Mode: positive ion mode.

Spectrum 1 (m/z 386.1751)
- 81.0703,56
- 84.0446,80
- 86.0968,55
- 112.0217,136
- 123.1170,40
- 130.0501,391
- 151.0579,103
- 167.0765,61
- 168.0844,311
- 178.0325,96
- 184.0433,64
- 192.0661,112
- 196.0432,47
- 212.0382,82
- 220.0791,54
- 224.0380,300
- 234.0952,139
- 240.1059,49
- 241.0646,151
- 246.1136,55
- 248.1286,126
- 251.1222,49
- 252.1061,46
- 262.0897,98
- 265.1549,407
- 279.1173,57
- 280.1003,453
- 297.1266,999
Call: Small ions: 130.0501 C5H8NO3+, 86.0968 C5H12N+, 84.0446 C4H6NO+, 81.0703 C6H9+. Formula candidates: C17H28N3O5S+ (score 0.47, explains 100%). Eluted at 523 s.

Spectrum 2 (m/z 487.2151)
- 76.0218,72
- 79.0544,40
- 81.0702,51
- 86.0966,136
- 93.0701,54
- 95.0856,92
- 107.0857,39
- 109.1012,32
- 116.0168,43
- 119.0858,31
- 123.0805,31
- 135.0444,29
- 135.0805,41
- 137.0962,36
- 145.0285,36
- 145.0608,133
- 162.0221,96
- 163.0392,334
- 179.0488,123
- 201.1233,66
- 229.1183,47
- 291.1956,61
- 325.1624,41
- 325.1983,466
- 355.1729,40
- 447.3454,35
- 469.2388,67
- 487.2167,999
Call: Small ions: 145.0608 C5H9N2O3+, 119.0858 C9H11+, 109.1012 C8H13+, 107.0857 C8H11+, 95.0856 C7H11+, 93.0701 C7H9+, 86.0966 C5H12N+, 81.0702 C6H9+, 79.0544 C6H7+. Often a marker: 86.0966 (leucine or isoleucine immonium); isomers are possible. Formula candidates: C19H31N6O9+ (score 0.09, explains 87%). Eluted at 531 s.

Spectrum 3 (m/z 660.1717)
- 70.0291,146 "C3H4NO+"
- 76.0396,54 "C2H6NO2+"
- 84.0446,44 "C4H6NO+"
- 99.0554,51 "C4H7N2O+"
- 116.0344,33
- 130.0501,50 "C5H8NO3+"
- 145.0610,999 "C5H9N2O3+"
- 153.0661,50 "C7H9N2O2+"
- 179.0164,64 "C9H7O2S+"
- 194.0273,62 "C9H8NO2S+"
- 195.0113,165 "C9H7O3S+"
- 199.0717,89 "C8H11N2O4+"
- 207.0114,72 "C10H7O3S+"
- 211.0716,135 "C9H11N2O4+"
- 219.0115,37
- 236.0378,70 "C11H10NO3S+"
- 264.0327,278
- 274.1035,37
- 393.0757,68 "C17H17N2O7S+"
- 468.1079,32
- 531.1286,31
- 585.1393,58 "C24H29N2O13S+"
- 660.1711,88 "C26H34N3O15S+ (precursor)"
Call: C26H34N3O15S+; most likely C26H33N3O15S as [M+H]+. No structure assigned. Likely class: Carboxylic acids and derivatives. Confidence 0.88. Eluted at 534 s.

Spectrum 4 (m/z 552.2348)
- 110.0966,52 "C7H12N+"
- 120.0809,41 "C8H10N+"
- 138.0915,95 "C8H12NO+"
- 166.0865,97 "C9H12NO2+"
- 249.1026,35
- 251.1177,36
- 265.0974,52 "C16H13N2O2+"
- 267.1129,41 "C16H15N2O2+"
- 278.1048,37
- 279.0766,37
- 279.1125,76 "C17H15N2O2+"
- 283.1077,43 "C16H15N2O3+"
- 289.0970,57 "C18H13N2O2+"
- 293.1283,49 "C18H17N2O2+"
- 294.1002,51
- 295.1078,44 "C17H15N2O3+"
- 311.1023,71 "C17H15N2O4+"
- 326.1265,58
- 327.1341,87 "C18H19N2O4+"
- 335.1028,116 "C19H15N2O4+"
- 339.1346,636 "C19H19N2O4+"
- 354.1218,73
- 355.1295,218 "C19H19N2O5+"
- 367.1296,488 "C20H19N2O5+"
- 488.1821,155 "C27H26N3O6+"
- 492.2138,80 "C27H30N3O6+"
- 520.2086,999 "C28H30N3O7+"
- 552.2345,74 "C29H34N3O8+ (precursor)"
Call: C29H34N3O8+; most likely C29H33N3O8 as [M+H]+. No structure assigned. Likely class: Tetrapyrroles and derivatives. Confidence 0.76. Eluted at 536 s.

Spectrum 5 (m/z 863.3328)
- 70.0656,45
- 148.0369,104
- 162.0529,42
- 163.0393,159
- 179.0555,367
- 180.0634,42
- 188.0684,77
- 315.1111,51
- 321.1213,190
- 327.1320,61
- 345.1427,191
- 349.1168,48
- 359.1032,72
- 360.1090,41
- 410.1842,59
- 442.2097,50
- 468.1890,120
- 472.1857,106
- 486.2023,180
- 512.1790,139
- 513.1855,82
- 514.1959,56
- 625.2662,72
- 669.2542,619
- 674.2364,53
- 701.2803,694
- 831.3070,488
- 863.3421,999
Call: Losses from the precursor: CH4O to 831.3070, C6H10O5 to 701.2803. Small ions: 70.0656 C4H8N+. Eluted at 517 s.

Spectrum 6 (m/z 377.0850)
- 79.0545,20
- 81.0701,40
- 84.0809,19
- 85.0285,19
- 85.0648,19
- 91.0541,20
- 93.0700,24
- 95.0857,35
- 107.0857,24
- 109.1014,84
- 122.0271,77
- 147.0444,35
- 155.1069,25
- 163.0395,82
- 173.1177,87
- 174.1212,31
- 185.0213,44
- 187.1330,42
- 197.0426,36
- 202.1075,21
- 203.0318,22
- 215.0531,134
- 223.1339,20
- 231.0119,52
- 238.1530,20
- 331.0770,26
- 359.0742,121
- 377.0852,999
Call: Losses from the precursor: H2O to 359.0742. Small ions: 173.1177 C9H17O3+, 155.1069 C9H15O2+, 109.1014 C8H13+, 107.0857 C8H11+, 95.0857 C7H11+, 93.0700 C7H9+, 91.0541 C7H7+, 85.0285 C4H5O2+, 84.0809 C5H10N+, 81.0701 C6H9+, 79.0545 C6H7+. Often a marker: 91.0541 (benzyl or tropylium); isomers are possible. Formula candidates: C14H21N2O6S2+ (score 0.23, explains 96%). Eluted at 538 s.

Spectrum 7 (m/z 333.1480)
- 86.0061,272 "C3H4NS+"
- 91.0544,75 "C7H7+"
- 93.0700,102 "C7H9+"
- 95.0856,62 "C7H11+"
- 97.0108,230 "C5H5S+"
- 97.0648,42 "C6H9O+"
- 107.0857,54 "C8H11+"
- 109.1013,168 "C8H13+"
- 116.0166,180 "C4H6NOS+"
- 119.0858,114 "C9H11+"
- 137.0963,304 "C9H13O+"
- 154.1230,189 "C9H16NO+"
- 162.0225,48 "C5H8NO3S+"
- 166.1231,44 "C10H16NO+"
- 169.0685,186 "C9H13OS+"
- 172.1335,150 "C9H18NO2+"
- 177.0733,47 "C11H13S+"
- 184.1335,181 "C10H18NO2+"
- 189.0337,47 "C6H9N2O3S+"
- 195.0841,120 "C11H15OS+"
- 212.1107,622 "C11H18NOS+"
- 230.1208,293 "C11H20NO2S+"
- 230.1397,275 "C11H20NO4+"
- 240.1057,189 "C12H18NO2S+"
- 287.1422,45 "C13H23N2O3S+"
- 298.1105,236 "C14H20NO4S+"
- 315.1364,70 "C14H23N2O4S+"
- 333.1485,999 "C14H25N2O5S+ (precursor)"
Call: C14H25N2O5S+; most likely C14H24N2O5S as [M+H]+. No structure assigned. Likely class: Carboxylic acids and derivatives. Confidence 0.90. Eluted at 539 s.
Structure candidates for C14H24N2O5S [M+H]+, most likely first: O=C(O)CCCCCCCC1NC(C(=O)NCC(=O)O)CS1 (in silico): 0.17; none of these: 0.83

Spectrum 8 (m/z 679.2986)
- 110.0965,169 "C7H12N+"
- 136.0758,175 "C8H10NO+"
- 138.0914,326 "C8H12NO+"
- 146.0602,190 "C9H8NO+"
- 152.0708,119 "C8H10NO2+"
- 163.0392,397 "C9H7O3+"
- 166.0865,746 "C9H12NO2+"
- 190.0500,167 "C10H8NO3+"
- 204.0658,296 "C11H10NO3+"
- 263.1176,127 "C17H15N2O+"
- 265.1336,139 "C17H17N2O+"
- 279.1128,190 "C17H15N2O2+"
- 281.1282,132 "C17H17N2O2+"
- 285.1229,181 "C16H17N2O3+"
- 291.1125,164 "C18H15N2O2+"
- 293.1280,230 "C18H17N2O2+"
- 297.1231,485 "C17H17N2O3+"
- 299.1386,312 "C17H19N2O3+"
- 309.1231,242 "C18H17N2O3+"
- 311.1388,134 "C18H19N2O3+"
- 315.1335,341 "C17H19N2O4+"
- 319.1078,183 "C19H15N2O3+"
- 325.1184,387 "C18H17N2O4+"
- 337.1184,999 "C19H17N2O4+"
- 464.2205,518
- 490.1978,715 "C27H28N3O6+"
- 522.2241,399 "C28H32N3O7+"
- 647.2717,227 "C34H39N4O9+"
Call: Tentatively Hv-NCC-1, COC(=O)C1C(=O)c2c([nH]c(Cc3[nH]c(C=O)c(C)c3CCO)c2C)C1c1[nH]c(CC2NC(=O)C(C(O)CO)=C2C)c(C)c1CCC(=O)O (C35H42N4O10, [M+H]+). Likely class: Tetrapyrroles and derivatives. Confidence 0.58. Eluted at 516 s.
Structure candidates for C35H42N4O10 [M+H]+, most likely first: Hv-NCC-1, COC(=O)C1C(=O)c2c([nH]c(Cc3[nH]c(C=O)c(C)c3CCO)c2C)C1c1[nH]c(CC2NC(=O)C(C(O)CO)=C2C)c(C)c1CCC(=O)O: 0.58; none of these: 0.42

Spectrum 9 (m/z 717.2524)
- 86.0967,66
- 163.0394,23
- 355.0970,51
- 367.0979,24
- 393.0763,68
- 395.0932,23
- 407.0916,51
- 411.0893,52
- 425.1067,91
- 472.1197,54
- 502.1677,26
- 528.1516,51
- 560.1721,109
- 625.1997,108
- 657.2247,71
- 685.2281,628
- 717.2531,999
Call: Losses from the precursor: CH4O to 685.2281. Small ions: 86.0967 C5H12N+. Eluted at 541 s.

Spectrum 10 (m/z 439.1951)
- 277.1412,999 "C14H22NaO4+"
- 353.1584,60
- 395.1686,151 "C18H28NaO8+"
- 439.1978,213 "C20H32NaO9+ (precursor)"
Call: Ion formula probably C20H32NaO9+. The call may need more than this one scan. Confidence 0.67. Eluted at 548 s.

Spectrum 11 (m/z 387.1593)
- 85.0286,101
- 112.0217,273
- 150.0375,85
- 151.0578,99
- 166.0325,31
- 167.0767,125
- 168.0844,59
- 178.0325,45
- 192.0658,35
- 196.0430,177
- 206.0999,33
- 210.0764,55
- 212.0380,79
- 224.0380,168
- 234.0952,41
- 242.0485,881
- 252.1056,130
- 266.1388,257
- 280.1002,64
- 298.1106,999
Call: Small ions: 85.0286 C4H5O2+. Formula candidates: C17H27N2O6S+ (score 0.49, explains 100%). Eluted at 546 s.

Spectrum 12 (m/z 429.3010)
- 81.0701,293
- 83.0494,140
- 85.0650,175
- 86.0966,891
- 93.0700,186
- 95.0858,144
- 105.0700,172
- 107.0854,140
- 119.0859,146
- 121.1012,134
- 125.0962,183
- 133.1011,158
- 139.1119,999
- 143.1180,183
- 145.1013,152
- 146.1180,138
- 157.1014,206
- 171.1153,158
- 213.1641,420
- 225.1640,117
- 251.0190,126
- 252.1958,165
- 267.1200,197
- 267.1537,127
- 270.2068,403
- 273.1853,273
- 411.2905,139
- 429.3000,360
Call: Losses from the precursor: H2O to 411.2905. Small ions: 157.1014 C12H13+, 146.1180 C7H16NO2+, 145.1013 C11H13+, 143.1180 C7H15N2O+, 139.1119 C9H15O+, 133.1011 C10H13+, 125.0962 C8H13O+, 121.1012 C9H13+, 119.0859 C9H11+, 107.0854 C8H11+, 105.0700 C8H9+, 95.0858 C7H11+, 93.0700 C7H9+, 86.0966 C5H12N+, 85.0650 C5H9O+, 83.0494 C5H7O+, 81.0701 C6H9+. Often a marker: 86.0966 (leucine or isoleucine immonium); isomers are possible. Formula candidates: C20H41N6O2S+ (score 0.25, explains 92%). Eluted at 524 s.

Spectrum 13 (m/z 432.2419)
- 71.0860,68 "C5H11+"
- 79.0545,94 "C6H7+"
- 81.0702,121 "C6H9+"
- 83.0494,82 "C5H7O+"
- 93.0700,131 "C7H9+"
- 95.0858,141 "C7H11+"
- 99.0807,58 "C6H11O+"
- 107.0856,52 "C8H11+"
- 109.1014,345 "C8H13+"
- 114.1280,119 "C7H16N+"
- 119.0858,65 "C9H11+"
- 122.0273,73 "C3H8NO2S+"
- 123.0805,99 "C8H11O+"
- 138.1280,211 "C9H16N+"
- 139.1120,999 "C9H15O+"
- 151.0755,57 "C9H11O2+"
- 151.1120,67 "C10H15O+"
- 155.1070,256 "C9H15O2+"
- 156.1388,94 "C9H18NO+"
- 173.1176,932 "C9H17O3+"
- 242.1213,258 "C12H20NO2S+"
- 260.1318,121 "C12H22NO3S+"
- 275.2008,75 "C18H27O2+"
- 285.1268,85
- 293.2113,303 "C18H29O3+"
- 311.2222,67 "C18H31O4+"
- 414.2326,61 "C21H36NO5S+"
- 432.2470,138 "C21H38NO6S+ (precursor)"
Call: Ion formula probably C21H38NO6S+. This scan alone may not settle the call. Confidence 0.79. Eluted at 548 s.

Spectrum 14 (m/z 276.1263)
- 70.0655,181 "C4H8N+"
- 71.0495,243 "C4H7O+"
- 76.0218,116 "C2H6NS+"
- 79.0545,92 "C6H7+"
- 86.0061,206 "C3H4NS+"
- 86.9901,117 "C3H3OS+"
- 91.0544,111 "C7H7+"
- 93.0700,234 "C7H9+"
- 95.0857,100 "C7H11+"
- 97.0108,231 "C5H5S+"
- 97.1014,94 "C7H13+"
- 107.0856,116 "C8H11+"
- 109.1013,191 "C8H13+"
- 119.0857,76 "C9H11+"
- 132.0116,297 "C4H6NO2S+"
- 134.0813,608 "C5H12NO3+"
- 135.0806,91 "C9H11O+"
- 137.0963,100 "C9H13O+"
- 151.0578,82 "C9H11S+"
- 154.1228,266 "C9H16NO+"
- 172.1333,127 "C9H18NO2+"
- 195.0842,124 "C11H15OS+"
- 212.1106,405 "C11H18NOS+"
- 230.1213,268 "C11H20NO2S+"
- 258.1155,236 "C12H20NO3S+"
- 258.1703,166
- 259.1001,151 "C12H19O4S+"
- 276.1262,999 "C12H22NO4S+ (precursor)"
Call: Tentatively 2-(7-carboxyheptyl)-1,3-thiazolidine-4-carboxylic acid, O=C(O)CCCCCCCC1NC(C(=O)O)CS1 (C12H21NO4S, [M+H]+). Likely class: Carboxylic acids and derivatives. Confidence 0.65. Eluted at 517 s.
Structure candidates for C12H21NO4S [M+H]+, most likely first: 2-(7-carboxyheptyl)-1,3-thiazolidine-4-carboxylic acid, O=C(O)CCCCCCCC1NC(C(=O)O)CS1: 0.65; none of these: 0.35

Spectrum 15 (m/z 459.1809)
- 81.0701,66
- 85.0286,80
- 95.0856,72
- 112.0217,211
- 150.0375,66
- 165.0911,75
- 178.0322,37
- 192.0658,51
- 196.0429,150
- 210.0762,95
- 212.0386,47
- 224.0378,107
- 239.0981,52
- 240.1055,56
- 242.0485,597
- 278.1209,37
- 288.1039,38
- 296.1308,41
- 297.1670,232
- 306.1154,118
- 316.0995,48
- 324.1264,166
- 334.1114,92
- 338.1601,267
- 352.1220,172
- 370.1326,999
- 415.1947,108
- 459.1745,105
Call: Small ions: 95.0856 C7H11+, 85.0286 C4H5O2+, 81.0701 C6H9+. Formula candidates: C20H31N2O8S+ (score 0.40, explains 96%). Eluted at 535 s.

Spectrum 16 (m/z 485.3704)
- 86.0966,999 "C5H12N+"
- 146.1178,154 "C7H16NO2+"
- 199.1807,232 "C11H23N2O+"
- 227.1759,291 "C12H23N2O2+"
- 259.2018,215 "C13H27N2O3+"
- 323.1833,62
- 340.2608,38
Call: [M+H]+ of C25H48N4O5; a weak lead is COC(=O)C(CC(C)C)NC(=O)C(CC(C)C)NC(=O)C(CC(C)C)NC(=O)C(N)CC(C)C or something close to it. Likely class: Polypeptides. Confidence 0.51. Eluted at 540 s.
Structure candidates for C25H48N4O5 [M+H]+, most likely first: COC(=O)C(CC(C)C)NC(=O)C(CC(C)C)NC(=O)C(CC(C)C)NC(=O)C(N)CC(C)C: 0.34; none of these: 0.66

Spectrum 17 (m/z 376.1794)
- 76.0218,99 "C2H6NS+"
- 79.0547,82 "C6H7+"
- 81.0337,101 "C5H5O+"
- 81.0701,151 "C6H9+"
- 85.0286,86 "C4H5O2+"
- 91.0543,91 "C7H7+"
- 93.0700,79 "C7H9+"
- 95.0495,71 "C6H7O+"
- 95.0855,96 "C7H11+"
- 107.0858,76 "C8H11+"
- 109.0650,122 "C7H9O+"
- 109.1013,744 "C8H13+"
- 119.0859,102 "C9H11+"
- 122.0272,723 "C3H8NO2S+"
- 145.1015,114 "C11H13+"
- 155.1069,320 "C9H15O2+"
- 159.1173,88 "C12H15+"
- 169.1016,88 "C13H13+"
- 172.0435,83 "C7H10NO2S+"
- 173.1176,999 "C9H17O3+"
- 187.1131,160
- 187.1338,486 "C10H19O3+"
- 205.1227,106 "C13H17O2+"
- 223.1335,337 "C13H19O3+"
- 237.1488,254 "C14H21O3+"
- 326.1429,106 "C16H24NO4S+"
- 344.1528,138 "C16H26NO5S+"
- 358.1689,89 "C17H28NO5S+"
Call: C17H30NO6S+; most likely C17H29NO6S as [M+H]+. No structure assigned. Likely class: Carboxylic acids and derivatives. Confidence 0.73. Eluted at 537 s.

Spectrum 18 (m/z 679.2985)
- 110.0966,143 "C7H12N+"
- 136.0758,128 "C8H10NO+"
- 138.0915,270 "C8H12NO+"
- 146.0602,112 "C9H8NO+"
- 150.0916,150 "C9H12NO+"
- 152.0708,116 "C8H10NO2+"
- 166.0865,511 "C9H12NO2+"
- 172.0395,231 "C10H6NO2+"
- 204.0659,999 "C11H10NO3+"
- 263.1177,114 "C17H15N2O+"
- 279.1127,163 "C17H15N2O2+"
- 285.1232,112 "C16H17N2O3+"
- 291.1125,154 "C18H15N2O2+"
- 293.1281,158 "C18H17N2O2+"
- 297.1231,329 "C17H17N2O3+"
- 299.1388,146 "C17H19N2O3+"
- 309.1231,241 "C18H17N2O3+"
- 315.1336,147 "C17H19N2O4+"
- 319.1079,144 "C19H15N2O3+"
- 325.1185,203 "C18H17N2O4+"
- 337.1184,675 "C19H17N2O4+"
- 355.1295,121 "C19H19N2O5+"
- 357.1452,123 "C19H21N2O5+"
- 369.1454,115 "C20H21N2O5+"
- 464.2208,225
- 490.1978,370 "C27H28N3O6+"
- 522.2242,672 "C28H32N3O7+"
- 647.2719,117 "C34H39N4O9+"
Call: Tentatively Hv-NCC-1, COC(=O)C1C(=O)c2c([nH]c(Cc3[nH]c(C=O)c(C)c3CCO)c2C)C1c1[nH]c(CC2NC(=O)C(C(O)CO)=C2C)c(C)c1CCC(=O)O (C35H42N4O10, [M+H]+). Likely class: Tetrapyrroles and derivatives. Confidence 0.58. Eluted at 536 s.
Structure candidates for C35H42N4O10 [M+H]+, most likely first: Hv-NCC-1, COC(=O)C1C(=O)c2c([nH]c(Cc3[nH]c(C=O)c(C)c3CCO)c2C)C1c1[nH]c(CC2NC(=O)C(C(O)CO)=C2C)c(C)c1CCC(=O)O: 0.58; none of these: 0.42

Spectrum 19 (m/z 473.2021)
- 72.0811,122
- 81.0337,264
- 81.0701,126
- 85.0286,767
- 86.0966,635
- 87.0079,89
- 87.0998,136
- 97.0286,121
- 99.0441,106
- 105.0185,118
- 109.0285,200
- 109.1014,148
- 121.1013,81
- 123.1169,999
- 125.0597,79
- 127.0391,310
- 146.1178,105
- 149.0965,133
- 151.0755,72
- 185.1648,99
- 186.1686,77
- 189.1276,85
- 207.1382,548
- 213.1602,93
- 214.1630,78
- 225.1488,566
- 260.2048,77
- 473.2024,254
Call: Losses from the precursor: C12H20O10 to 149.0965. Small ions: 149.0965 C10H13O+, 146.1178 C7H16NO2+, 127.0391 C6H7O3+, 123.1169 C9H15+, 121.1013 C9H13+, 109.1014 C8H13+, 109.0285 C6H5O2+, 105.0185 C3H5O4+, 99.0441 C5H7O2+, 97.0286 C5H5O2+, 87.0079 C3H3O3+, 86.0966 C5H12N+, 85.0286 C4H5O2+, 81.0701 C6H9+, 81.0337 C5H5O+, 72.0811 C4H10N+. Often a marker: 86.0966 (leucine or isoleucine immonium); isomers are possible. Eluted at 531 s.

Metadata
Species: Solanum lycopersicum
Instrument: Q Exactive
This injection: material: Seed; method: Scherzo column, positive ESI, Q Exactive; extract: methanol-water (1:1)
Title: Tomato Endophyte Positive Mode
Tags: Tomato, Endophyte
